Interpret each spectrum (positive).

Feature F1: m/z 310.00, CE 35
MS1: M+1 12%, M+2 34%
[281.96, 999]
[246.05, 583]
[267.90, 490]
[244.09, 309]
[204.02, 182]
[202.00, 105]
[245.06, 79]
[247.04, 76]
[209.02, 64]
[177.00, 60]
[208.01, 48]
Reads as inorganic or metal-containing ion. This scan alone may not settle the call. RT 207 s.

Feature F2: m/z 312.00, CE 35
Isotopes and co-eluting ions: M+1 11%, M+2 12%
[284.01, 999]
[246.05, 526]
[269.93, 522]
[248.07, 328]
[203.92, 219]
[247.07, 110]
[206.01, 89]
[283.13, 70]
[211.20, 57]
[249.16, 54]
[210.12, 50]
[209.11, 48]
Reads as inorganic or metal-containing ion. This scan alone may not settle the call. RT 208 s.

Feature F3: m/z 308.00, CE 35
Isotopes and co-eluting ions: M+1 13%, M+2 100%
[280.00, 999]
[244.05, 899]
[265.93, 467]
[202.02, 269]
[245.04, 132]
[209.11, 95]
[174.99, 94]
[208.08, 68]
Reads as inorganic or metal-containing ion. This scan alone may not settle the call. RT 208 s.

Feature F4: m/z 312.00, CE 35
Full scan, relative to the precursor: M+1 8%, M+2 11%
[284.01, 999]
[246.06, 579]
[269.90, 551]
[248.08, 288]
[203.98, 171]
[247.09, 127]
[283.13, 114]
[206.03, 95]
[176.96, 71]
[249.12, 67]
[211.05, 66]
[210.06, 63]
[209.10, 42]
Reads as inorganic or metal-containing ion. This scan alone may not settle the call. RT 209 s.

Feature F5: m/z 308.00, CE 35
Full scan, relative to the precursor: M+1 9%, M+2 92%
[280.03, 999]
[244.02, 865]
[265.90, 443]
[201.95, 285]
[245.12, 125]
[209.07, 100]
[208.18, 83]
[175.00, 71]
Reads as inorganic or metal-containing ion. This scan alone may not settle the call. RT 210 s.

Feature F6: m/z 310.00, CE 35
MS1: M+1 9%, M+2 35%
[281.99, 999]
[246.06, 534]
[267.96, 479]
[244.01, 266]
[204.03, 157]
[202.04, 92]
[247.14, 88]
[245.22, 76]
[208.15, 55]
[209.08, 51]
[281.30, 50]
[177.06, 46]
Reads as inorganic or metal-containing ion. This scan alone may not settle the call. RT 210 s.

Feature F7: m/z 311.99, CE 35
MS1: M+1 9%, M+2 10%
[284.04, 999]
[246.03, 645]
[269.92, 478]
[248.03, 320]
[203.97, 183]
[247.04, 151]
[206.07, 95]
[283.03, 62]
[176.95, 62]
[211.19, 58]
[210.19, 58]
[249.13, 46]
Reads as inorganic or metal-containing ion. This scan alone may not settle the call. RT 210 s.

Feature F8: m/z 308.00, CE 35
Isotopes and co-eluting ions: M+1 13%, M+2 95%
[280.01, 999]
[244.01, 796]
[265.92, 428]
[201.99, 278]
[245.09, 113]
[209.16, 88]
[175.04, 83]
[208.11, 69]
Reads as inorganic or metal-containing ion. This scan alone may not settle the call. RT 211 s.

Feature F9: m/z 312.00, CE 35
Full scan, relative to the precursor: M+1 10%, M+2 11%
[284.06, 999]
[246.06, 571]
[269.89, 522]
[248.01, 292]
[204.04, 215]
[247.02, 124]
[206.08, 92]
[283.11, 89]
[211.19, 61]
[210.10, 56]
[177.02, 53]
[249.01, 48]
Reads as inorganic or metal-containing ion. This scan alone may not settle the call. RT 212 s.

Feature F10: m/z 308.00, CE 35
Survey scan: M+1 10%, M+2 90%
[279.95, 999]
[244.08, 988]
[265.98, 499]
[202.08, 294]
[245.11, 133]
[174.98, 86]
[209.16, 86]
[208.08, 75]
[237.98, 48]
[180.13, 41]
Reads as inorganic or metal-containing ion. This scan alone may not settle the call. RT 213 s.

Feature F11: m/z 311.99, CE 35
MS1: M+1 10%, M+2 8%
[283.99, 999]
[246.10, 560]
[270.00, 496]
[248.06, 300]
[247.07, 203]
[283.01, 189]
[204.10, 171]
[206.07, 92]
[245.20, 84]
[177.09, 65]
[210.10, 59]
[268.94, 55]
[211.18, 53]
Reads as inorganic or metal-containing ion. This scan alone may not settle the call. RT 213 s.

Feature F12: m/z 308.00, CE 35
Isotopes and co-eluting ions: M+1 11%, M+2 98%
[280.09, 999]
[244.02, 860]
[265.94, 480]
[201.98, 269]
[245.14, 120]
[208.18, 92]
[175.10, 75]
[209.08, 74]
Reads as inorganic or metal-containing ion. This scan alone may not settle the call. RT 214 s.

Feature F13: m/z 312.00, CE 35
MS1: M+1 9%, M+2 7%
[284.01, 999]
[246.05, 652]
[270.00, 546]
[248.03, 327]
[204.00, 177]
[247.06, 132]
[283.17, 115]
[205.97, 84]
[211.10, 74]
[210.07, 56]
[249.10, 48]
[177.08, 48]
Reads as inorganic or metal-containing ion. This scan alone may not settle the call. RT 214 s.

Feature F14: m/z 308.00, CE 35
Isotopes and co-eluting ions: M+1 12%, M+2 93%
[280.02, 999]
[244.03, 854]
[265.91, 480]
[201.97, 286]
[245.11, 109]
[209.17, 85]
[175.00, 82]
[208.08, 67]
Reads as inorganic or metal-containing ion. This scan alone may not settle the call. RT 216 s.

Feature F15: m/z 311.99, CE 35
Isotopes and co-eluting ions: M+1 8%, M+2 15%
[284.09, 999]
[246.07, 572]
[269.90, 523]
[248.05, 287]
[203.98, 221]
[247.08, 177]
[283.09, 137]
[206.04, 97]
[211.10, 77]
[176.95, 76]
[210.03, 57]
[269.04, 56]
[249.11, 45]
Reads as inorganic or metal-containing ion. This scan alone may not settle the call. RT 216 s.

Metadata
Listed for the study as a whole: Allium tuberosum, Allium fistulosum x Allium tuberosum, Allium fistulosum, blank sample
Acquired on: LTQ-FT (Thermo Fisher Scientific)
Sample: cultivar: Nissatonegi; tissue: leaf; organism: Allium fistulosum
Study: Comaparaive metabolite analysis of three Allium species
